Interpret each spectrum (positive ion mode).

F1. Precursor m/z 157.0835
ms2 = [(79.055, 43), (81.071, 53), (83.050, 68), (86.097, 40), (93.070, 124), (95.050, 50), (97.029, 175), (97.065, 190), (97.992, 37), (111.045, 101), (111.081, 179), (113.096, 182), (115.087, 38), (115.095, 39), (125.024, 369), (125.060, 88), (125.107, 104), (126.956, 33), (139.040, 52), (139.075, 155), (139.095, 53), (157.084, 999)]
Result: Small ions: 111.045 C6H7O2+, 97.029 C5H5O2+. No formula scored well. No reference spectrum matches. RT = 134 s

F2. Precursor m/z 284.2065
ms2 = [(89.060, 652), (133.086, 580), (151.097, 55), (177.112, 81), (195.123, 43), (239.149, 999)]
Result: [M+NH4]+ of C12H26O6; best candidate, uncertain: 3,6,9,12,15-Pentaoxaheptadecan-1-ol, CCOCCOCCOCCOCCOCCO. Likely class: Organooxygen compounds. RT = 142 s.
Annotated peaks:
  239.149 = C10H23O6+
  195.123 = C8H19O5+
  151.097 = C6H15O4+
  89.060 = C4H9O2+
Possible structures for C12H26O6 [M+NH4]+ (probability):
  3,6,9,12,15-Pentaoxaheptadecan-1-ol, CCOCCOCCOCCOCCOCCO: 55%
  not listed: 45%

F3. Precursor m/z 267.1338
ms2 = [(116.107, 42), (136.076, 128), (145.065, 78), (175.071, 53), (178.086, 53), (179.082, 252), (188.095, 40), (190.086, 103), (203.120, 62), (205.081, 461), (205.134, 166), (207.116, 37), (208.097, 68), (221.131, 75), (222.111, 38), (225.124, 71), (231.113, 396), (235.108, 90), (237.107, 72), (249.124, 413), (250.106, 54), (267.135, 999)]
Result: C13H19N2O4+; most likely C13H18N2O4 as [M+H]+. No structure assigned. RT = 146 s.
Annotated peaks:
  267.135 = C13H19N2O4+ (precursor)
  249.124 = C13H17N2O3+
  235.108 = C12H15N2O3+
  231.113 = C13H15N2O2+
  225.124 = C11H17N2O3+
  208.097 = C11H14NO3+
  205.134 = C12H17N2O+
  190.086 = C11H12NO2+
  179.082 = C9H11N2O2+
  178.086 = C10H12NO2+
  175.071 = C6H11N2O4+
  145.065 = C10H9O+
  136.076 = C8H10NO+
  116.107 = C6H14NO+

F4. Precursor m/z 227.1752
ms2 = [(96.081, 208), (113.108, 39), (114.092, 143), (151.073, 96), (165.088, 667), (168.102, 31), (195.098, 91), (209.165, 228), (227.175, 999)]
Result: Best ion formula, uncertain: C12H23N2O2+. A better scan would help confirm this. RT = 149 s

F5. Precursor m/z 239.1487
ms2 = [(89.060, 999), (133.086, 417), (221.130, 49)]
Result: [M+H]+ of C10H22O6, probably pentaethylene glycol, OCCOCCOCCOCCOCCO. Likely class: Organooxygen compounds. RT = 152 s.
Annotated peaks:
  89.060 = C4H9O2+ from *CCOCCO
Possible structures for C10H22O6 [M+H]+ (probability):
  pentaethylene glycol, OCCOCCOCCOCCOCCO: 84%
  not listed: 16%

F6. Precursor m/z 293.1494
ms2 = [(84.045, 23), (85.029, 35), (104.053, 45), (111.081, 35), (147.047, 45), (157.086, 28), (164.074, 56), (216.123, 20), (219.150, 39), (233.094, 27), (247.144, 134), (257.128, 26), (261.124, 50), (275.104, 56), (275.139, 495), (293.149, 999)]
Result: C15H21N2O4+; most likely C15H20N2O4 as [M+H]+. No structure assigned. RT = 159 s.
Annotated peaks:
  293.149 = C15H21N2O4+ (precursor)
  275.139 = C15H19N2O3+
  261.124 = C14H17N2O3+
  257.128 = C15H17N2O2+
  247.144 = C14H19N2O2+
  219.150 = C13H19N2O+
  216.123 = C10H18NO4+
  157.086 = C8H13O3+
  111.081 = C7H11O+
  85.029 = C4H5O2+
  84.045 = C4H6NO+

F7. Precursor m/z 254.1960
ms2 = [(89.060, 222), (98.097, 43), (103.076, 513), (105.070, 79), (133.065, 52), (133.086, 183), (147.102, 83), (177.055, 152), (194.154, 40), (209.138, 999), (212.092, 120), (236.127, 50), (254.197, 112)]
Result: C11H28NO5+; most likely C11H24O5 as [M+NH4]+. No structure assigned. RT = 163 s.
Annotated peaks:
  254.197 = C11H28NO5+ (precursor)
  209.138 = C9H21O5+
  105.070 = C8H9+
  103.076 = C5H11O2+
  89.060 = C4H9O2+
Possible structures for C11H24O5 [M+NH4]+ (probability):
  1-[2-[2-(2-ethoxyethoxy)ethoxy]ethoxy]-2-methoxyethane, CCOCCOCCOCCOCCOC: 21%
  not listed: 79%

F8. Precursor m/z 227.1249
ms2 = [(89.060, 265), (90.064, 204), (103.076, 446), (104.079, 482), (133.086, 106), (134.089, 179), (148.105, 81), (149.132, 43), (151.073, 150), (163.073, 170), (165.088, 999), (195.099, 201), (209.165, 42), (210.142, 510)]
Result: Best ion formula, uncertain: C8H15N6O2+. This ion alone may not settle the call. RT = 164 s.
Annotated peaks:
  195.099 = C7H11N6O+
  165.088 = C6H9N6+
  163.073 = C6H7N6+

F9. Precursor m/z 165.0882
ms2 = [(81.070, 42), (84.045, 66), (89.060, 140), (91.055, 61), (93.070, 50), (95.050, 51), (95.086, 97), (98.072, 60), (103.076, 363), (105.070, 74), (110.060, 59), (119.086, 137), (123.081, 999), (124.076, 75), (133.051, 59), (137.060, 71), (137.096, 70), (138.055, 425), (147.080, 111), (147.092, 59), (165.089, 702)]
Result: Ion formula C6H9N6+; adduct and structure open. A better scan would help confirm this. RT = 169 s

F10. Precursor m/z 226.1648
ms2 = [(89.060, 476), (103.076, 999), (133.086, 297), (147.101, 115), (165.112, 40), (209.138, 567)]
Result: [M+NH4]+ of C9H20O5, probably COCCOCCOCCOCCO. RT = 169 s.
Annotated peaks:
  209.138 = C9H21O5+
  165.112 = C7H17O4+
  147.101 = C7H15O3+ from *CCOCCOCCOC
  103.076 = C5H11O2+ from *CCOCCOC
  89.060 = C4H9O2+
Possible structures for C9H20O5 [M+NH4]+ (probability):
  COCCOCCOCCOCCO: 81%
  not listed: 19%

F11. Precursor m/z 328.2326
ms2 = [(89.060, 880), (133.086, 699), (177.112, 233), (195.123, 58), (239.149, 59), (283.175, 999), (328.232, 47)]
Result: [M+NH4]+ of C14H30O7; best candidate, uncertain: CCOCCOCCOCCOCCOCCOCCO. RT = 171 s.
Annotated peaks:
  328.232 = C14H34NO7+ (precursor)
  283.175 = C12H27O7+
  239.149 = C10H23O6+
  195.123 = C8H19O5+
  177.112 = C8H17O4+
  89.060 = C4H9O2+
Possible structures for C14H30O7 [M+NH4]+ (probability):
  CCOCCOCCOCCOCCOCCOCCO: 63%
  not listed: 37%

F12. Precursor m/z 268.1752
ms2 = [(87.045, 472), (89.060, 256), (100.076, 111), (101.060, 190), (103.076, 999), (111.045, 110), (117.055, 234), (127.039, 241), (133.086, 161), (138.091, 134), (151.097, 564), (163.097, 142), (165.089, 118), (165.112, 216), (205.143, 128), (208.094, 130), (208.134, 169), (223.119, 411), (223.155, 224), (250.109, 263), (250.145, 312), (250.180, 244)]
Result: Best ion formula, uncertain: C11H26NO6+. RT = 172 s.
Annotated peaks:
  223.155 = C10H23O5+
  205.143 = C10H21O4+
  165.112 = C7H17O4+
  163.097 = C7H15O4+
  151.097 = C6H15O4+
  127.039 = C6H7O3+
  117.055 = C5H9O3+
  111.045 = C6H7O2+
  103.076 = C5H11O2+
  101.060 = C5H9O2+
  89.060 = C4H9O2+
  87.045 = C4H7O2+

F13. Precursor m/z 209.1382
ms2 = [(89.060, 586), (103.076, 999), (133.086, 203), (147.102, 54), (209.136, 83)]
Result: [M+H]+ of C9H20O5, probably COCCOCCOCCOCCO. Likely class: Organooxygen compounds. RT = 172 s.
Annotated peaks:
  209.136 = C9H21O5+ (precursor)
  147.102 = C7H15O3+ from *CCOCCOCCOC
  103.076 = C5H11O2+ from *CCOCCOC
  89.060 = C4H9O2+
Possible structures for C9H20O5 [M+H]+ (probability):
  COCCOCCOCCOCCO: 82%
  not listed: 18%

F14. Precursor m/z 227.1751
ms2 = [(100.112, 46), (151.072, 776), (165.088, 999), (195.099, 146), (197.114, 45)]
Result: Ion formula C12H23N2O2+; adduct and structure open. A better scan would help confirm this. Much of the strong signal is not assigned to this ion. RT = 175 s

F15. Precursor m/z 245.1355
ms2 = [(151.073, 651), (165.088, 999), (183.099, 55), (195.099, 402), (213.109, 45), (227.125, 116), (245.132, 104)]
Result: C8H17N6O3+; most likely C8H16N6O3 as [M+H]+. No structure assigned. RT = 180 s.
Annotated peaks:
  227.125 = C8H15N6O2+
  213.109 = C7H13N6O2+
  195.099 = C7H11N6O+
  183.099 = C6H11N6O+
  165.088 = C6H9N6+
Possible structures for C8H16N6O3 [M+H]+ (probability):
  COCNc1nc(NCO)nc(NCOC)n1: 30%
  COCN(COC)c1nc(N)nc(NCO)n1: 18%
  not listed: 52%

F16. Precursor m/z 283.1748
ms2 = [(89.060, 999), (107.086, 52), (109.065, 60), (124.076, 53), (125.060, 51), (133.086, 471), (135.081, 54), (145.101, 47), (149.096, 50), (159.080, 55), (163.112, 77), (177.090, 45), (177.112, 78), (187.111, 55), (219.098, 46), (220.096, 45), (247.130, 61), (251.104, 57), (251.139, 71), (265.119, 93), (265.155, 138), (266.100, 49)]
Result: Small ions: 124.076 C7H10NO+, 109.065 C7H9O+, 107.086 C8H11+. No formula scored well. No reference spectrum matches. RT = 181 s

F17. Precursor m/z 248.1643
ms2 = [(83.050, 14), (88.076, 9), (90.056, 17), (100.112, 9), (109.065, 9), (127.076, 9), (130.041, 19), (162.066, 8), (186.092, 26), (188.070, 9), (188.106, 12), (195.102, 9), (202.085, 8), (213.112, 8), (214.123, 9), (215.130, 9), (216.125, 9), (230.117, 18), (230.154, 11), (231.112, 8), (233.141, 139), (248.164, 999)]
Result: C15H22NO2+; most likely C15H21NO2 as [M+H]+. No structure assigned. RT = 184 s.
Annotated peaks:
  248.164 = C15H22NO2+ (precursor)
  233.141 = C14H19NO2+•
  230.154 = C15H20NO+
  214.123 = C14H16NO+
  186.092 = C12H12NO+
  130.041 = C9H6O+•
  127.076 = C7H11O2+
  109.065 = C7H9O+
  100.112 = C6H14N+
  90.056 = C3H8NO2+
  88.076 = C4H10NO+
  83.050 = C5H7O+

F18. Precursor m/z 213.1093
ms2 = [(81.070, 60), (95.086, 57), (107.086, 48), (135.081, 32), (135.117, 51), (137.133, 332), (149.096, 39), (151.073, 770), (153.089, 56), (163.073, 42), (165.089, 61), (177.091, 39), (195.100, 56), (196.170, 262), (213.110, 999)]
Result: Best ion formula, uncertain: C9H18NaO4+. This ion alone may not settle the call. RT = 185 s.
Annotated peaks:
  213.110 = C9H18NaO4+ (precursor)
  165.089 = C8H14NaO2+
  153.089 = C7H14NaO2+
  151.073 = C7H12NaO2+
  135.081 = C9H11O+
  107.086 = C8H11+
  95.086 = C7H11+
  81.070 = C6H9+

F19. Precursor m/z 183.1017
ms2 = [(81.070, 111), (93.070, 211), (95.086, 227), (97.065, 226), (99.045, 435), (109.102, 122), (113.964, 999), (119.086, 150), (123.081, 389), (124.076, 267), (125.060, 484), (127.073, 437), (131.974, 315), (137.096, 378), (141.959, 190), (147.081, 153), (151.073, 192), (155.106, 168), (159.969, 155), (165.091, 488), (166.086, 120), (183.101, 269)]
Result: C10H15O3+; most likely C10H14O3 as [M+H]+. No structure assigned. RT = 185 s.
Annotated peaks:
  183.101 = C10H15O3+ (precursor)
  165.091 = C10H13O2+
  155.106 = C9H15O2+
  147.081 = C10H11O+
  137.096 = C9H13O+
  125.060 = C7H9O2+
  123.081 = C8H11O+
  119.086 = C9H11+
  109.102 = C8H13+
  99.045 = C5H7O2+
  97.065 = C6H9O+
  95.086 = C7H11+
  93.070 = C7H9+
  81.070 = C6H9+

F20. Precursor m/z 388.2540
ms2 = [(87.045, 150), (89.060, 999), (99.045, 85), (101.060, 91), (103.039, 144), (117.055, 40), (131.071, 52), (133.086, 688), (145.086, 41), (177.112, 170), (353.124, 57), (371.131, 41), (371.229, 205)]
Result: [M+NH4]+ of C16H34O9, probably Octaethylene glycol, OCCOCCOCCOCCOCCOCCOCCOCCO. Likely class: Organooxygen compounds. RT = 188 s.
Annotated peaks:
  177.112 = C8H17O4+ from *CCOCCOCCOCCO
  145.086 = C7H13O3+
  131.071 = C6H11O3+
  117.055 = C5H9O3+
  103.039 = C4H7O3+
  101.060 = C5H9O2+
  99.045 = C5H7O2+
  89.060 = C4H9O2+ from *CCOCCO
  87.045 = C4H7O2+
Possible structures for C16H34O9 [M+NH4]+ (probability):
  Octaethylene glycol, OCCOCCOCCOCCOCCOCCOCCOCCO: 88%
  not listed: 12%

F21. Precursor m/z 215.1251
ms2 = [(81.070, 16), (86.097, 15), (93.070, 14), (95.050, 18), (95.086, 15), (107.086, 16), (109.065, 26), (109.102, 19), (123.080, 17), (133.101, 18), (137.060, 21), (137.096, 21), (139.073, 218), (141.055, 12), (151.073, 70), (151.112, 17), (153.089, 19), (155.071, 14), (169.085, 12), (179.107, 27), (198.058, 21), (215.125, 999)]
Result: C7H15N6O2+; most likely C7H14N6O2 as [M+H]+. No structure assigned. A better scan would help confirm this. RT = 192 s.
Possible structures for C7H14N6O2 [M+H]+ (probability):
  2-N,2-N-bis(methoxymethyl)-1,3,5-triazine-2,4,6-triamine, COCN(COC)c1nc(N)nc(N)n1: 30%
  2-N,4-N-bis(methoxymethyl)-1,3,5-triazine-2,4,6-triamine, COCNc1nc(N)nc(NCOC)n1: 27%
  not listed: 43%

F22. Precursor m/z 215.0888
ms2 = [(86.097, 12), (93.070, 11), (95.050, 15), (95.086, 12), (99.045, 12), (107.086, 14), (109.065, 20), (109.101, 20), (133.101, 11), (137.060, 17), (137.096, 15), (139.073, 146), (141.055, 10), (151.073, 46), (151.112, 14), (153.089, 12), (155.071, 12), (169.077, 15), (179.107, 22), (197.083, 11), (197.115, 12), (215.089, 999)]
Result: Best ion formula, uncertain: C8H16NaO5+. The call may need more than this one scan. RT = 195 s.
Annotated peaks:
  215.089 = C8H16NaO5+ (precursor)
  155.071 = C8H11O3+
  153.089 = C7H14NaO2+
  151.073 = C7H12NaO2+
  141.055 = C7H9O3+
  139.073 = C6H12NaO2+
  137.060 = C8H9O2+
  109.065 = C7H9O+
  107.086 = C8H11+
  99.045 = C5H7O2+
  95.086 = C7H11+
  95.050 = C6H7O+
  93.070 = C7H9+

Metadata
Source given for the study: environmental samples
Mass spectrometer: Q Exactive
Preparation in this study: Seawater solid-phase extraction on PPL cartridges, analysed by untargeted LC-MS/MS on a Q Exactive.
Material: coastal sea water DOM
Extract: PPL solid-phase extraction
Study: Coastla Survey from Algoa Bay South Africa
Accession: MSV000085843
